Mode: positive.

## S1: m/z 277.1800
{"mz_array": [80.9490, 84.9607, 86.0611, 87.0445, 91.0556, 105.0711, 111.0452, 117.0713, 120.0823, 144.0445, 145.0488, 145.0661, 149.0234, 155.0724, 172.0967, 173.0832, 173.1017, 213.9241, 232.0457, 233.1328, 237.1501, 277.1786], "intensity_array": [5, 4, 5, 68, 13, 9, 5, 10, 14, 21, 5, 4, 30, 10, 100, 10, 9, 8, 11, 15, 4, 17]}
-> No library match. No confident formula. Fragments with one fitting formula: 87.0445 C4H7O2+. RT 2.4 min.

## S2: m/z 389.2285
{"mz_array": [86.0970, 116.0709, 120.0824, 130.0669, 132.0825, 144.1018, 145.1052, 149.0233, 155.0705, 167.0338, 172.0966, 172.1330, 188.1432, 199.0928, 227.0843, 231.1489, 245.0951, 245.1647, 273.1587, 277.1540, 343.2278, 362.1597], "intensity_array": [8, 8, 7, 8, 14, 74, 7, 100, 5, 11, 14, 11, 30, 14, 20, 8, 7, 8, 10, 25, 4, 5], "label": ["C5H12N+", "C5H10NO2+", "", "", "", "C7H14NO2+", "", "C8H5O3+", "C8H11O3+", "C8H7O4+", "C8H14NO3+", "C9H18NO2+", "C13H18N+", "C5H15N2O6+", "", "", "", "C15H21N2O+", "C16H21N2O2+", "C15H21N2O3+", "", ""]}
-> Ion C18H33N2O7+, likely [M+H]+ of C18H32N2O7; structure open. Likely class: Peptidomimetics. Another ion of the same compound would help confirm this. RT 2.4 min.

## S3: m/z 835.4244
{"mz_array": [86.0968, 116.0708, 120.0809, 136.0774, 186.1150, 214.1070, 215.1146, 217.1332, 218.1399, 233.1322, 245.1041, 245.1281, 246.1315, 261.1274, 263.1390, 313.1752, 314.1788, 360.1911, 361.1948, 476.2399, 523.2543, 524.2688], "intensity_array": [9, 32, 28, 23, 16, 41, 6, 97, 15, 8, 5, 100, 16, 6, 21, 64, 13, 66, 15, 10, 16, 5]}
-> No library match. No confident formula. Fragments with one fitting formula: 120.0809 C8H10N+, 116.0708 C5H10NO2+, 86.0968 C5H12N+. RT 2.4 min.

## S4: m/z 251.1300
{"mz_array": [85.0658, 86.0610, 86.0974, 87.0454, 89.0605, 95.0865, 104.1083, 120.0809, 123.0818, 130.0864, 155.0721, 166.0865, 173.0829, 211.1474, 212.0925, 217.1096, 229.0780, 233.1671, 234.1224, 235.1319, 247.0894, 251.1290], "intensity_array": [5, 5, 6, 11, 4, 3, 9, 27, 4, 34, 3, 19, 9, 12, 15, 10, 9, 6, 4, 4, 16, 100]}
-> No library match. No confident formula. Precursor loses C6H6 to 173.0829. Fragments with one fitting formula: 120.0809 C8H10N+. RT 2.4 min.

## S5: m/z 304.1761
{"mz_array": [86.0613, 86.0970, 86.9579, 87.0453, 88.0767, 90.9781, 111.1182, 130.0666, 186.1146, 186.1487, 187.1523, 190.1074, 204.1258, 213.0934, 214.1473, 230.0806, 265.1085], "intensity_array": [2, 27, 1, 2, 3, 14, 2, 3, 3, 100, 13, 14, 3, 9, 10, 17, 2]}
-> Ion formula probably C15H22N5O2+. The call may need more than this one scan. RT 2.5 min.

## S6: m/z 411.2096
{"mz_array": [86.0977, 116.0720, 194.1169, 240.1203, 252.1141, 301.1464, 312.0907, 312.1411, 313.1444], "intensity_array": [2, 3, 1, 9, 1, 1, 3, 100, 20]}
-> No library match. Ranked ion formulas (unconfirmed): C18H32N2NaO7+ (score 0.14, explains 55%). RT 2.5 min.

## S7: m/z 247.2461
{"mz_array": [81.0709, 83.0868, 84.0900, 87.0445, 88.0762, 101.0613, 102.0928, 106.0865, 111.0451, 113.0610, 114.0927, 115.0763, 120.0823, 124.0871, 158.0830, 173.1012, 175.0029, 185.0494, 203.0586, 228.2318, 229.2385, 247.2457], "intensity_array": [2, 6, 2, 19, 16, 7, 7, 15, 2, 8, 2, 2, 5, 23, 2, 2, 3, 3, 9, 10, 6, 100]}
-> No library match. No confident formula. RT 2.5 min.

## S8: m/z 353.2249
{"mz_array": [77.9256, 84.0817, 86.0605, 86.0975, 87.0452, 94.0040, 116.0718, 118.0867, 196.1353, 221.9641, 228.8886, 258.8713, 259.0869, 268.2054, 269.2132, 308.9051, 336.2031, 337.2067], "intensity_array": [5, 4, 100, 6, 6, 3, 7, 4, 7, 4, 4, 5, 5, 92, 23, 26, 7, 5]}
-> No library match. Ranked ion formulas (unconfirmed): C19H33N2O2S+ (score 0.31, explains 47%). Fragments with one fitting formula: 86.0605 C4H8NO+. RT 2.5 min.

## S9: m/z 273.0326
{"mz_array": [111.9853, 129.9957, 130.9996, 144.0443, 145.0477, 273.0323], "intensity_array": [2, 26, 1, 100, 11, 16], "label": ["", "C4H4NO2S+", "", "C9H6NO+", "", "precursor"]}
-> Likely Indolokine A5, O=C(O)c1csc(C(=O)c2c[nH]c3ccccc23)n1 (C13H8N2O3S, [M+H]+). Likely class: Indoles and derivatives. RT 2.5 min.
Structure candidates for C13H8N2O3S [M+H]+, most likely first: 74% Indolokine A5, O=C(O)c1csc(C(=O)c2c[nH]c3ccccc23)n1; 3% 1H-indole-3-carbonyl 1,3-thiazole-4-carboxylate, O=C(OC(=O)c1c[nH]c2ccccc12)c1cscn1; 23% other

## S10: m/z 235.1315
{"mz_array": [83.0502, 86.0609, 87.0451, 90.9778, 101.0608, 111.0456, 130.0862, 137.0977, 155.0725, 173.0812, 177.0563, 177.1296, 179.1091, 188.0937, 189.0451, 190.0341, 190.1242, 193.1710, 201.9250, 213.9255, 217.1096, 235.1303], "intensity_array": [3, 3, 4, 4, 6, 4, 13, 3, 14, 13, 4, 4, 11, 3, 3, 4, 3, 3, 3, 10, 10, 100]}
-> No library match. No confident formula. RT 2.5 min.

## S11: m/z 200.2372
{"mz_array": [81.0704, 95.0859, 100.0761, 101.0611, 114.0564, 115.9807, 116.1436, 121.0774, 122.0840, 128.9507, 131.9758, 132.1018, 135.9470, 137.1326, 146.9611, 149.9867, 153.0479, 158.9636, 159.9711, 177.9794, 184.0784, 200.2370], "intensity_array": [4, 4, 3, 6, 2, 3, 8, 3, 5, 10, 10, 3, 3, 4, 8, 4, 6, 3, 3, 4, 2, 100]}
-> Ion formula probably C13H30N+. The call may need more than this one scan. RT 2.6 min.

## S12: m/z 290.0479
{"mz_array": [87.0447, 160.0395, 172.0965, 186.1120, 210.0548, 211.0617, 216.0112, 217.0148, 227.0152, 244.0423, 245.0456, 246.0363, 290.0476], "intensity_array": [2, 3, 3, 2, 3, 1, 13, 2, 6, 100, 18, 4, 90], "label": ["", "", "", "", "", "", "C11H6NO2S+", "", "C13H7O2S+", "C13H10NO2S+", "", "", "precursor"]}
-> Ion C14H12NO4S+, likely [M+H]+ of C14H11NO4S; structure open. RT 2.6 min.

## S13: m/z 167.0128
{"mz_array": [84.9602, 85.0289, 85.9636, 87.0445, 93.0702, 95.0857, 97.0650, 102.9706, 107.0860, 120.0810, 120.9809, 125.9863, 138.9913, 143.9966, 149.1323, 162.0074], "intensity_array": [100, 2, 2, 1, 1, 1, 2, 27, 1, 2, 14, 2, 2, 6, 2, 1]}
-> Reads as inorganic or metal-containing ion. RT 2.6 min.

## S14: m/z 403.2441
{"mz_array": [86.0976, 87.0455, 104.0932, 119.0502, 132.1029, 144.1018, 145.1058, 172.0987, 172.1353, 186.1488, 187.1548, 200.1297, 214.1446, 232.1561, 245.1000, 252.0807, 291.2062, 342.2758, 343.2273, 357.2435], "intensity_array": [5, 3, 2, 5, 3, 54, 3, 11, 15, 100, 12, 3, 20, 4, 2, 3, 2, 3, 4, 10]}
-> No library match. Ranked ion formulas (unconfirmed): C19H35N2O7+ (score 0.13, explains 40%). Fragments with one fitting formula: 144.1018 C7H14NO2+. RT 2.6 min.

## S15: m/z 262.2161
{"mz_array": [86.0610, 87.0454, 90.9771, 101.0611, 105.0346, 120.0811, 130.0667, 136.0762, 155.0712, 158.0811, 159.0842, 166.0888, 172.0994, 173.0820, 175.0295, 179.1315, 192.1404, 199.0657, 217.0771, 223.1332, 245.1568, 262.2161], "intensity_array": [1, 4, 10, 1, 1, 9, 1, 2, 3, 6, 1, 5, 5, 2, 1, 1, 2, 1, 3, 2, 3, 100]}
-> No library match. No confident formula. Fragments with one fitting formula: 136.0762 C8H10NO+, 120.0811 C8H10N+. RT 2.7 min.

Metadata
Organism: Rothia sp.
Acquired on: Q-Exactive
Preparation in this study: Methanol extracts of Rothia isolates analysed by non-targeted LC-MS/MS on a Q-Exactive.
This injection: extract: methanol; strain: isolate 4
Project: Rothia Isolates
Keywords: Metabolic profile, Rothia, Valinomycin, non-targeted LC-MS/MS
